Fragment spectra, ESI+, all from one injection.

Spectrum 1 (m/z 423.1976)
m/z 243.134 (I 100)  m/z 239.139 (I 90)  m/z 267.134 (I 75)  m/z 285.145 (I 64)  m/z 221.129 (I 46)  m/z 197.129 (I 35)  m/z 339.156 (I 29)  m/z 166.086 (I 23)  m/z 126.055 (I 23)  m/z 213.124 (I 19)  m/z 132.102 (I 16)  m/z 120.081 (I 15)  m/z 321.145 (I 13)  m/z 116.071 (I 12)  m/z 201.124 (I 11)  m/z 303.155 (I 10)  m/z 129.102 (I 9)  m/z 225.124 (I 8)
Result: Mass differences fit C6H12O6 to 243.134. Tentative formulas, best first: C17H31N2O10+ (score 0.63, explains 91%). If C17H31N2O10+: assigned ions: 339.156 C16H23N2O6+, 321.145 C16H21N2O5+, 303.155 C13H23N2O6+, 285.145 C13H21N2O5+, 243.134 C11H19N2O4+, 239.139 C12H19N2O3+, 225.124 C11H17N2O3+, 221.129 C12H17N2O2+, 213.124 C10H17N2O3+, 197.129 C10H17N2O2+, 166.086 C9H12NO2+, 132.102 C6H14NO2+, 129.102 C6H13N2O+, 126.055 C6H8NO2+, 120.081 C8H10N+, 116.071 C5H10NO2+. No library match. Observed at 1.7 min.

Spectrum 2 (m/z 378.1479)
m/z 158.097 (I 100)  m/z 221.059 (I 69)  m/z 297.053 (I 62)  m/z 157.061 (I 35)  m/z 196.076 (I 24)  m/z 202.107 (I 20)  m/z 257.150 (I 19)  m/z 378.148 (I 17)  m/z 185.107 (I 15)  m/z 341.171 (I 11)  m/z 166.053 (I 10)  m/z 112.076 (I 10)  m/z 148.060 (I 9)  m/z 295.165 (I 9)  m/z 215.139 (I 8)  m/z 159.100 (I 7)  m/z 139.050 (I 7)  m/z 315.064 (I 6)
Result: Ion C18H24N3O4S+, likely [M+H]+ of C18H23N3O4S; structure open. Confidence 0.85. Observed at 1.8 min.
Peak formulas, by exact mass: 112.076 C6H10NO+; 139.050 C6H7N2O2+; 148.060 C5H10NO4+; 157.061 C6H9N2O3+; 158.097 C11H12N+; 166.053 C5H12NO3S+; 185.107 C12H13N2+; 202.107 C9H16NO4+; 215.139 C10H19N2O3+; 257.150 C12H21N2O4+; 378.148 C18H24N3O4S+ precursor
Chance of each structure for C18H23N3O4S [M+H]+: 10% CC1NC(C(=O)NC(CC[S+](C)[O-])C(=O)O)Cc2c1[nH]c1ccccc21 (in silico); 90% none of these

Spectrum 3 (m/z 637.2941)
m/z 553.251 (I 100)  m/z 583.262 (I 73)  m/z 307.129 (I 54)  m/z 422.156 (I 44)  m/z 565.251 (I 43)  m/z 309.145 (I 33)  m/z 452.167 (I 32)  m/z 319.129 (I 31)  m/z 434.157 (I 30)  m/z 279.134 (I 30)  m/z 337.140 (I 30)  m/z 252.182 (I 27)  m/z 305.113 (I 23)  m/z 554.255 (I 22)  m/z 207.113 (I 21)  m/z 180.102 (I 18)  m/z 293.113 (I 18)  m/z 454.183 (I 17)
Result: Mass differences fit 3 H2O to 583.262. No formula scored well. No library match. Observed at 1.9 min.

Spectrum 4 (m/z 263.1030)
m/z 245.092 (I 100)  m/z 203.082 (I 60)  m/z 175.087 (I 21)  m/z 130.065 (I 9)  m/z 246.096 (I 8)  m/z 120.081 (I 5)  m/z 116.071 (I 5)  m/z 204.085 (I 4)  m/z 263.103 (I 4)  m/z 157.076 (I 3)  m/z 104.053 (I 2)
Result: [M+H]+ of C13H14N2O4; a weak lead is O=C(O)CC1NC(=O)C(Cc2ccccc2)NC1=O or something close to it. Class: Carboxylic acids and derivatives. Confidence 0.65. Observed at 1.8 min.
Peak formulas, by exact mass: 116.071 C5H10NO2+; 120.081 C8H10N+; 130.065 C9H8N+; 175.087 C10H11N2O+ loss of C3H4O3; 203.082 C11H11N2O2+ loss of C2H4O2; 245.092 C13H13N2O3+ loss of H2O; 263.103 C13H15N2O4+ precursor
Chance of each structure for C13H14N2O4 [M+H]+: 65% O=C(O)CC1NC(=O)C(Cc2ccccc2)NC1=O; 35% none of these

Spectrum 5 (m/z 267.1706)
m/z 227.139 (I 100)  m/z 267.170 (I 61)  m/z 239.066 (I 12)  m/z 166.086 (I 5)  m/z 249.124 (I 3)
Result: Ion C14H23N2O3+, likely [M+H]+ of C14H22N2O3; structure open. Confidence 0.73. Observed at 1.8 min.
Peak formulas, by exact mass: 166.086 C9H12NO2+; 227.139 C11H19N2O3+ loss of C3H4; 267.170 C14H23N2O3+ precursor
Chance of each structure for C14H22N2O3 [M+H]+: 11% practolol, CC(=O)Nc1ccc(OCC(O)CNC(C)C)cc1; 89% none of these

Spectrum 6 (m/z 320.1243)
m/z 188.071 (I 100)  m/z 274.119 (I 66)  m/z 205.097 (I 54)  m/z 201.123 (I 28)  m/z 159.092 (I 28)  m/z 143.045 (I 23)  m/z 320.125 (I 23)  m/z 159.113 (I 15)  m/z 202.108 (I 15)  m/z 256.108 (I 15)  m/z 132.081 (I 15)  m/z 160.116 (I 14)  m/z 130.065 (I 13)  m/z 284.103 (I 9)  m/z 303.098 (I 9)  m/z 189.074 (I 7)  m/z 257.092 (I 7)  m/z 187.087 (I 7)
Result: [M+H]+ of C15H17N3O5; a weak lead is NC(CC(=O)NC(Cc1c[nH]c2ccccc12)C(=O)O)C(=O)O or something close to it. Class: Carboxylic acids and derivatives. Confidence 0.52. Observed at 1.9 min.
Peak formulas, by exact mass: 130.065 C9H8N+; 132.081 C9H10N+; 143.045 C5H7N2O3+; 159.092 C10H11N2+; 187.087 C11H11N2O+; 188.071 C11H10NO2+; 205.097 C11H13N2O2+; 256.108 C14H14N3O2+ loss of CH2O2 + H2O; 257.092 C14H13N2O3+ loss of CH5NO2; 274.119 C14H16N3O3+ loss of CH2O2; 284.103 C15H14N3O3+ loss of 2 H2O; 303.098 C15H15N2O5+ loss of NH3; 320.125 C15H18N3O5+ precursor
Chance of each structure for C15H17N3O5 [M+H]+: 40% NC(CC(=O)NC(Cc1c[nH]c2ccccc12)C(=O)O)C(=O)O; 21% aspartyltryptophan, NC(CC(=O)O)C(=O)NC(Cc1c[nH]c2ccccc12)C(=O)O; 39% none of these

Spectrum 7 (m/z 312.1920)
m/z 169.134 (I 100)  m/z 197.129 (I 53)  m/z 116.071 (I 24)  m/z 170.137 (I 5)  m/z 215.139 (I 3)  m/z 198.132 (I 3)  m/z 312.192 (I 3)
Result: [M+H]+ of C15H25N3O4; a weak lead is Pro-Val-Pro, CC(C)C(NC(=O)C1CCCN1)C(=O)N1CCCC1C(=O)O or something close to it. Class: Carboxylic acids and derivatives. Confidence 0.52. Observed at 1.8 min.
Peak formulas, by exact mass: 116.071 C5H10NO2+; 169.134 C9H17N2O+; 197.129 C10H17N2O2+; 312.192 C15H26N3O4+ precursor
Chance of each structure for C15H25N3O4 [M+H]+: 30% Pro-Val-Pro, CC(C)C(NC(=O)C1CCCN1)C(=O)N1CCCC1C(=O)O; 11% Val-pro-pro, CC(C)C(N)C(=O)N1CCCC1C(=O)N1CCCC1C(=O)O; 59% none of these

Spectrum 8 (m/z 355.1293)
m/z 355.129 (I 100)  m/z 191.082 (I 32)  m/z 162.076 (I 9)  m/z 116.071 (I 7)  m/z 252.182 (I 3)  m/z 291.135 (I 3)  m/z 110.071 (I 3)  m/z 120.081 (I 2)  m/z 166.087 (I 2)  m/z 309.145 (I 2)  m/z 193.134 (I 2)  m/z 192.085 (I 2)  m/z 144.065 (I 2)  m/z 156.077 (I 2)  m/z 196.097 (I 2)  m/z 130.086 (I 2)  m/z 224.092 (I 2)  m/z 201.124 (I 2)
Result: Best ion formula, uncertain: C14H24N2NaO5S+. Another ion of the same compound would help confirm this. Confidence 0.52. Observed at 1.8 min.
Peak formulas, by exact mass: 116.071 C5H10NO2+; 120.081 C8H10N+; 130.086 C6H12NO2+; 144.065 C6H10NO3+; 162.076 C6H12NO4+; 166.087 C9H12NO2+; 191.082 C10H11N2O2+; 193.134 C11H17N2O+; 196.097 C10H14NO3+; 224.092 C11H14NO4+; 355.129 C14H24N2NaO5S+ precursor

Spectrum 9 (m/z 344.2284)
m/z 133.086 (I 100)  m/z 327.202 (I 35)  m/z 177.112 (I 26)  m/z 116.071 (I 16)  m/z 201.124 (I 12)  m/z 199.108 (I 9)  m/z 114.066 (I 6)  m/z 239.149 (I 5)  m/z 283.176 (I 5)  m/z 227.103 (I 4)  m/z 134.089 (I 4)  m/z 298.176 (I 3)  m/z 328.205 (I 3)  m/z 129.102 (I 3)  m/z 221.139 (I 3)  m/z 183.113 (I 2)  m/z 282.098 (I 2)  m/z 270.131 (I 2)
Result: Likely heptaethylene glycol, OCCOCCOCCOCCOCCOCCOCCO (C14H30O8, [M+NH4]+). Class: Organooxygen compounds. Confidence 0.79. Observed at 2.0 min.
Peak formulas, by exact mass: 133.086 C6H13O3+ (*CCOCCOCCO); 177.112 C8H17O4+ (*CCOCCOCCOCCO); 239.149 C10H23O6+ (*OCCOCCOCCOCCOCCO); 283.176 C12H27O7+ (*OCCOCCOCCOCCOCCOCCO); 327.202 C14H31O8+ loss of NH3
Chance of each structure for C14H30O8 [M+NH4]+: 79% heptaethylene glycol, OCCOCCOCCOCCOCCOCCOCCO; 21% none of these

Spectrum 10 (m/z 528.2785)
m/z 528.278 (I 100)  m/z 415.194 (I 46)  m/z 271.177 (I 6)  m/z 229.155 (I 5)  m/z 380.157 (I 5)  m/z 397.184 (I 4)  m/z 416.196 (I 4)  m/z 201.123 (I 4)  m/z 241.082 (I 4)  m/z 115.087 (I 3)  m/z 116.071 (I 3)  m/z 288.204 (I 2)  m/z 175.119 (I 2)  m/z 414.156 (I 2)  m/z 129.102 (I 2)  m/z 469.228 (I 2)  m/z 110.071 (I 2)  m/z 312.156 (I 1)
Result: Ion C22H38N7O8+, likely [M+H]+ of C22H37N7O8; structure open. Confidence 0.77. Observed at 1.9 min.
Peak formulas, by exact mass: 115.087 C5H11N2O+; 116.071 C5H10NO2+; 175.119 C6H15N4O2+; 229.155 C11H21N2O3+; 241.082 C10H13N2O5+; 271.177 C12H23N4O3+; 288.204 C12H26N5O3+; 380.157 C16H22N5O6+; 397.184 C16H25N6O6+; 415.194 C16H27N6O7+; 528.278 C22H38N7O8+ precursor

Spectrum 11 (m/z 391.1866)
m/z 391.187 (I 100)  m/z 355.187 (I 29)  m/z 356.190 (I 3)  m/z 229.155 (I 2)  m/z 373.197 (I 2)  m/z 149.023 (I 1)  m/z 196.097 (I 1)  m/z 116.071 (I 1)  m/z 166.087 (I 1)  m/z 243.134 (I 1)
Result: Best ion formula, uncertain: C20H27N2O6+. Another ion of the same compound would help confirm this. Observed at 1.9 min.

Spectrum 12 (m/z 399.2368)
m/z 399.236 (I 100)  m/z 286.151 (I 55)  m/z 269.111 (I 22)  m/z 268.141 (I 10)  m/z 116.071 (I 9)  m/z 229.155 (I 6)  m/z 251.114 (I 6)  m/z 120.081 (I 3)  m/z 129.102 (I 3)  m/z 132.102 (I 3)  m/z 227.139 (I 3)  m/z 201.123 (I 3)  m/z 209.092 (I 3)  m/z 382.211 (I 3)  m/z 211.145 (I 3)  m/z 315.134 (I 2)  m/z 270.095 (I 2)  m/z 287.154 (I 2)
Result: Best ion formula, uncertain: C17H31N6O5+. Confidence 0.64. Observed at 1.8 min.
Peak formulas, by exact mass: 116.071 C5H10NO2+; 120.081 C8H10N+; 129.102 C6H13N2O+; 132.102 C6H14NO2+; 209.092 C10H13N2O3+; 211.145 C11H19N2O2+; 227.139 C11H19N2O3+; 229.155 C11H21N2O3+; 251.114 C11H15N4O3+; 268.141 C11H18N5O3+; 269.111 C10H15N5O4+•; 286.151 C11H20N5O4+; 399.236 C17H31N6O5+ precursor

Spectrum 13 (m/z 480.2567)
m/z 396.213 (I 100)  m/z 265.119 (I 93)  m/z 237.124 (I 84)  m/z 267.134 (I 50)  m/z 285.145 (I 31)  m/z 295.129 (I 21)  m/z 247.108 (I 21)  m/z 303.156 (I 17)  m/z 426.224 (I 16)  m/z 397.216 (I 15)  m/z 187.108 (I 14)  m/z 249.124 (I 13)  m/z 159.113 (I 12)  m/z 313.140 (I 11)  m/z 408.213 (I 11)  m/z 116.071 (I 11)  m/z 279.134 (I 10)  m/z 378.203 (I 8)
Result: By mass alone: 159.113 C7H15N2O2+, 116.071 C5H10NO2+. No formula scored well. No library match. Observed at 1.9 min.

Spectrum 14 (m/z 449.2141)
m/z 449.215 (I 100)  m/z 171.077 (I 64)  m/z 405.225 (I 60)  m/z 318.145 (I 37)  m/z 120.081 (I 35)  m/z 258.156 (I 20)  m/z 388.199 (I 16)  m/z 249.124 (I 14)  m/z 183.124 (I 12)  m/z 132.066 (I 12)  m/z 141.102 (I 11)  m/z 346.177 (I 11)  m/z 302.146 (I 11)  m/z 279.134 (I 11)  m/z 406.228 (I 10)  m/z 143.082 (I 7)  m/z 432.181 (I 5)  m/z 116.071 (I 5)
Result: Ion C20H29N6O6+, likely [M+H]+ of C20H28N6O6; structure open. Confidence 0.79. Observed at 1.7 min.
Peak formulas, by exact mass: 116.071 C5H10NO2+; 120.081 C8H10N+; 132.066 C5H10NO3+; 141.102 C7H13N2O+; 143.082 C6H11N2O2+; 171.077 C7H11N2O3+; 183.124 C8H15N4O+; 249.124 C13H17N2O3+; 258.156 C10H20N5O3+; 279.134 C14H19N2O4+; 302.146 C11H20N5O5+; 318.145 C16H20N3O4+; 346.177 C18H24N3O4+; 388.199 C19H26N5O4+ loss of CH3NO2; 405.225 C19H29N6O4+ loss of CO2; 449.215 C20H29N6O6+ precursor

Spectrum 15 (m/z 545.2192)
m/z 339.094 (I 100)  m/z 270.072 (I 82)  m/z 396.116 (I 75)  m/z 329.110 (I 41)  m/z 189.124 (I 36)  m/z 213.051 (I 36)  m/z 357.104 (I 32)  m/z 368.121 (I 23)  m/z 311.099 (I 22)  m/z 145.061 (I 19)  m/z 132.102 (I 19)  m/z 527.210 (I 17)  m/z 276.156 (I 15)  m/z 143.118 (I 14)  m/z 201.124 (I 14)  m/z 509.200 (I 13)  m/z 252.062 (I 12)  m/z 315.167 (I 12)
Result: Ion C21H33N6O11+, likely [M+H]+ of C21H32N6O11; structure open. Confidence 0.82. Observed at 1.7 min.
Peak formulas, by exact mass: 132.102 C6H14NO2+; 143.118 C7H15N2O+; 145.061 C5H9N2O3+; 189.124 C8H17N2O3+; 213.051 C8H9N2O5+; 252.062 C10H10N3O5+; 270.072 C10H12N3O6+; 276.156 C11H22N3O5+; 329.110 C12H17N4O7+; 339.094 C13H15N4O7+; 357.104 C13H17N4O8+; 368.121 C14H18N5O7+; 396.116 C15H18N5O8+; 509.200 C21H29N6O9+ loss of 2 H2O; 527.210 C21H31N6O10+ loss of H2O

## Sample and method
Organism: Streptomyces sp. BK340
MS platform: Q Exactive
This injection: strain: Streptomyces sp. BK340; material: culture supernatant; method: C18 reverse phase, positive mode, Q Exactive; extract: methanol-water (1:1); medium: R2A
Title: Populus trees 153 microbial isolates
Keywords: Populus tree, Plant-microbiome
